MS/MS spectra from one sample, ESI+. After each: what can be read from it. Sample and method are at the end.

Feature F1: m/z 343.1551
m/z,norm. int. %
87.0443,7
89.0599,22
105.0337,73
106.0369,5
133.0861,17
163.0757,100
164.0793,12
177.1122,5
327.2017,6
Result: Tentatively Di(propylene glycol) dibenzoate, CC(COCC(C)OC(=O)c1ccccc1)OC(=O)c1ccccc1 (C20H22O5, [M+H]+). Likely class: Benzene and substituted derivatives. tR 3 s.
Candidates for C20H22O5 [M+H]+, with the chance of each: Di(propylene glycol) dibenzoate, CC(COCC(C)OC(=O)c1ccccc1)OC(=O)c1ccccc1 0.59; 2-(2-benzoyloxypropoxy)propyl benzoate, CC(COC(=O)c1ccccc1)OCC(C)OC(=O)c1ccccc1 0.11; 3-(3-benzoyloxypropoxy)propyl benzoate, O=C(OCCCOCCCOC(=O)c1ccccc1)c1ccccc1 0.10; 2-(1-benzoyloxypropan-2-yloxy)propyl benzoate, CC(COC(=O)c1ccccc1)OC(C)COC(=O)c1ccccc1 0.09; something else 0.11
Annotated peaks: 163.0757 C10H11O2+; 105.0337 C7H5O+; 87.0443 C4H7O2+

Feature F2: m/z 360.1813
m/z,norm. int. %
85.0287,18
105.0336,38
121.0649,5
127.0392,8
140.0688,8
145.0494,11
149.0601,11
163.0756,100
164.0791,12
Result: Tentatively Di(propylene glycol) dibenzoate, CC(COCC(C)OC(=O)c1ccccc1)OC(=O)c1ccccc1 (C20H22O5, [M+NH4]+). Likely class: Benzene and substituted derivatives. tR 25 s.
Candidates for C20H22O5 [M+NH4]+, with the chance of each: Di(propylene glycol) dibenzoate, CC(COCC(C)OC(=O)c1ccccc1)OC(=O)c1ccccc1 0.60; 2-(2-benzoyloxypropoxy)propyl benzoate, CC(COC(=O)c1ccccc1)OCC(C)OC(=O)c1ccccc1 0.14; 2-(1-benzoyloxypropan-2-yloxy)propyl benzoate, CC(COC(=O)c1ccccc1)OC(C)COC(=O)c1ccccc1 0.06; 3-(3-benzoyloxypropoxy)propyl benzoate, O=C(OCCCOCCCOC(=O)c1ccccc1)c1ccccc1 0.04; something else 0.16
Annotated peaks: 163.0756 C10H11O2+; 149.0601 C9H9O2+; 145.0494 C6H9O4+; 127.0392 C6H7O3+; 121.0649 C8H9O+; 105.0336 C7H5O+; 85.0287 C4H5O2+

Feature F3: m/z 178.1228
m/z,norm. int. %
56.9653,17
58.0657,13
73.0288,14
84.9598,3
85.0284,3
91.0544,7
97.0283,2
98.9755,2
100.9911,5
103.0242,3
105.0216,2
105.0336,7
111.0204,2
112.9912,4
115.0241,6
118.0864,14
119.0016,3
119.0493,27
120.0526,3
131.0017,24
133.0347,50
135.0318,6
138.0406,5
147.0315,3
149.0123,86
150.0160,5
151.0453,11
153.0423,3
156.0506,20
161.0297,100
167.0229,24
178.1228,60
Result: Tentative composition C11H16NO+. Some main peaks are unassigned, so the spectrum may be mixed. tR 15 s.

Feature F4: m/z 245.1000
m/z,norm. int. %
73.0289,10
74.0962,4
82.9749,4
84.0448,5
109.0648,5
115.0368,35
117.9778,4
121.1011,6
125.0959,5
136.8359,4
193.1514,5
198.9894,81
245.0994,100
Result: Likely formula C9H18O6 ([M+Na]+, ion C9H18NaO6+). tR 9 s.

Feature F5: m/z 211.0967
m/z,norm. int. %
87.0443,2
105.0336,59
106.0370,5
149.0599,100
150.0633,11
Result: [M+H]+ of C11H14O4; a weak lead is 2-(2-Hydroxyethoxy)ethyl benzoate, O=C(OCCOCCO)c1ccccc1 or something close to it. Likely class: Benzene and substituted derivatives. tR 14 s.
Candidates for C11H14O4 [M+H]+, with the chance of each: 2-(2-Hydroxyethoxy)ethyl benzoate, O=C(OCCOCCO)c1ccccc1 0.44; something else 0.56
Annotated peaks: 149.0599 C9H9O2+ loss of C2H6O2; 105.0336 C7H5O+

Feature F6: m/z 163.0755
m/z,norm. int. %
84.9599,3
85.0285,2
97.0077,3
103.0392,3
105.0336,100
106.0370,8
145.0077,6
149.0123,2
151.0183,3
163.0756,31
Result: Likely formula C10H10O2 ([M+H]+, ion C10H11O2+). This scan alone may not settle the call. tR 25 s.
Candidates, with the chance of each: Allyl benzoate, C=CCOC(=O)c1ccccc1 as [M+H]+ 0.23; CC(C)C(=O)c1ccc(O)c(O)c1 as [M+H-H2O]+ 0.12; Benzoylacetone, CC(=O)CC(=O)c1ccccc1 as [M+H]+ 0.06; something else 0.59
Annotated peaks: 163.0756 C10H11O2+ (precursor); 105.0336 C7H5O+ loss of C3H6O

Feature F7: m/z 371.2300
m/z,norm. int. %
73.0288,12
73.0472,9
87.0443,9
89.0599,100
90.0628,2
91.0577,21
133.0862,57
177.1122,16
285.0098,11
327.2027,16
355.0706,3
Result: Tentatively Octaethylene glycol, OCCOCCOCCOCCOCCOCCOCCOCCO (C16H34O9, [M+H]+). tR 4 s.
Candidates for C16H34O9 [M+H]+, with the chance of each: Octaethylene glycol, OCCOCCOCCOCCOCCOCCOCCOCCO 0.64; something else 0.36
Annotated peaks: 327.2027 C14H31O8+ loss of C2H4O; 177.1122 C8H17O4+; 133.0862 C6H13O3+; 89.0599 C4H9O2+; 87.0443 C4H7O2+; 73.0288 C3H5O2+

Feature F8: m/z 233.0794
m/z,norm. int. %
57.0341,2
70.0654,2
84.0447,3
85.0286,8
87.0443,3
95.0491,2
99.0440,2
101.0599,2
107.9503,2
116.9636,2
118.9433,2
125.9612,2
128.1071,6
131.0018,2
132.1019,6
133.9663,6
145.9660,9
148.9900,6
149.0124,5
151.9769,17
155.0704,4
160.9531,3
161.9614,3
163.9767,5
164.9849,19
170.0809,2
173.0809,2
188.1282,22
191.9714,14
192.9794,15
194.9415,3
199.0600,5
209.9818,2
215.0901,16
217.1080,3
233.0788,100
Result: Likely inorganic or metal-containing ion. This scan alone may not settle the call. tR 27 s.

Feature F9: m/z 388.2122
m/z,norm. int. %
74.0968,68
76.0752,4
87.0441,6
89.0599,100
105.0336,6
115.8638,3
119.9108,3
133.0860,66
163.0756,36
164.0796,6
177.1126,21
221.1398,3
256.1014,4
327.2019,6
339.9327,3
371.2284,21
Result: Tentative composition C22H30NO5+. tR 5 s.
Annotated peaks: 163.0756 C10H11O2+; 105.0336 C7H5O+; 87.0441 C4H7O2+; 74.0968 C4H12N+

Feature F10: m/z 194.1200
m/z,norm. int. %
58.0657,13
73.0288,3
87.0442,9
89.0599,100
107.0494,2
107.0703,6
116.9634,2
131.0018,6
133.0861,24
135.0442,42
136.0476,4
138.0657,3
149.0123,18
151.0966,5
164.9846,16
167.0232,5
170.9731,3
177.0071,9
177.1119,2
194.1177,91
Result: Likely formula C11H15NO2 ([M+H]+, ion C11H16NO2+). tR 11 s.
Annotated peaks: 194.1177 C11H16NO2+ (precursor); 135.0442 C8H7O2+ loss of C3H9N; 87.0442 C4H7O2+; 58.0657 C3H8N+

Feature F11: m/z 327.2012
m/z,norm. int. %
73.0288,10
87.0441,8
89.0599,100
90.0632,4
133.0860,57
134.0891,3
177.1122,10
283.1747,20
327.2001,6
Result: Tentatively heptaethylene glycol, OCCOCCOCCOCCOCCOCCOCCO (C14H30O8, [M+H]+). Likely class: Organooxygen compounds. tR 13 s.
Candidates for C14H30O8 [M+H]+, with the chance of each: heptaethylene glycol, OCCOCCOCCOCCOCCOCCOCCO 0.59; something else 0.41
Annotated peaks: 327.2001 C14H31O8+ (precursor); 283.1747 C12H27O7+ loss of C2H4O; 177.1122 C8H17O4+; 133.0860 C6H13O3+; 89.0599 C4H9O2+; 87.0441 C4H7O2+; 73.0288 C3H5O2+

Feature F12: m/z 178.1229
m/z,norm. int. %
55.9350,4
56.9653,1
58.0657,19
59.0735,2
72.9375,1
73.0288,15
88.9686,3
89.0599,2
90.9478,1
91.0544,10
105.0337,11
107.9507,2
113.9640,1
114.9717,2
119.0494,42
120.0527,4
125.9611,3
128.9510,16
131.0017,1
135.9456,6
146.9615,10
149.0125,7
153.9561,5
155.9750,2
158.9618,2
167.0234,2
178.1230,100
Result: [M]+ of C11H16NO; a weak lead is trimethyl(phenacyl)azanium, C[N+](C)(C)CC(=O)c1ccccc1 or something close to it. tR 4 s.
Candidates for C11H16NO [M]+, with the chance of each: trimethyl(phenacyl)azanium, C[N+](C)(C)CC(=O)c1ccccc1 0.20; something else 0.80
Annotated peaks: 178.1230 C11H16NO+ (precursor); 119.0494 C8H7O+ loss of C3H9N; 105.0337 C7H5O+ loss of C4H11N; 91.0544 C7H7+ loss of C4H9NO; 58.0657 C3H8N+

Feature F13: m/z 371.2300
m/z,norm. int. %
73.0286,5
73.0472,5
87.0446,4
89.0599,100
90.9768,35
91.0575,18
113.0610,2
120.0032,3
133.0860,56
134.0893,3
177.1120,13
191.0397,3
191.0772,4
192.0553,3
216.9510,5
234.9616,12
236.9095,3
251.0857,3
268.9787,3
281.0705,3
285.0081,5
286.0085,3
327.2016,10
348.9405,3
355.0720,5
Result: Likely Octaethylene glycol, OCCOCCOCCOCCOCCOCCOCCOCCO (C16H34O9, [M+H]+). tR 15 s.
Candidates for C16H34O9 [M+H]+, with the chance of each: Octaethylene glycol, OCCOCCOCCOCCOCCOCCOCCOCCO 0.86; something else 0.14
Annotated peaks: 327.2016 C14H31O8+ loss of C2H4O; 177.1120 C8H17O4+; 133.0860 C6H13O3+; 89.0599 C4H9O2+; 73.0286 C3H5O2+

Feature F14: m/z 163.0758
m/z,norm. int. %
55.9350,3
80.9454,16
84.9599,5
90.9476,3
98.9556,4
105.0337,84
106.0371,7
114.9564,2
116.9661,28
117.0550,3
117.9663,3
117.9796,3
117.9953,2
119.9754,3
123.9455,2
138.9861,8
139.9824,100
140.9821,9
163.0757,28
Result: Composition C10H11O2+; not identified further. Possibly formed in the source. Some main peaks are unassigned, so the spectrum may be mixed. tR 3 s.

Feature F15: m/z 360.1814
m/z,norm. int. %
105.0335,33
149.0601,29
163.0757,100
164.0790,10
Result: Tentatively Di(propylene glycol) dibenzoate, CC(COCC(C)OC(=O)c1ccccc1)OC(=O)c1ccccc1 (C20H22O5, [M+NH4]+). Likely class: Benzene and substituted derivatives. tR 4 s.
Candidates for C20H22O5 [M+NH4]+, with the chance of each: Di(propylene glycol) dibenzoate, CC(COCC(C)OC(=O)c1ccccc1)OC(=O)c1ccccc1 0.62; 2-(2-benzoyloxypropoxy)propyl benzoate, CC(COC(=O)c1ccccc1)OCC(C)OC(=O)c1ccccc1 0.14; 2-(1-benzoyloxypropan-2-yloxy)propyl benzoate, CC(COC(=O)c1ccccc1)OC(C)COC(=O)c1ccccc1 0.06; 3-(3-benzoyloxypropoxy)propyl benzoate, O=C(OCCCOCCCOC(=O)c1ccccc1)c1ccccc1 0.04; something else 0.14
Annotated peaks: 163.0757 C10H11O2+; 149.0601 C9H9O2+; 105.0335 C7H5O+

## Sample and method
Species: Homo sapiens
Mass spectrometer: Q Exactive
Study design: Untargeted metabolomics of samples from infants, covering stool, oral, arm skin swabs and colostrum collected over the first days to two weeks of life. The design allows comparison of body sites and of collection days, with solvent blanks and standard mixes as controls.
This injection: time: day 6; extract: ethanol-water (9:1); method: C18 reverse phase, positive ESI, Q Exactive; material: feces
Keywords: SEED, untargeted metabolomics, fecal
Repository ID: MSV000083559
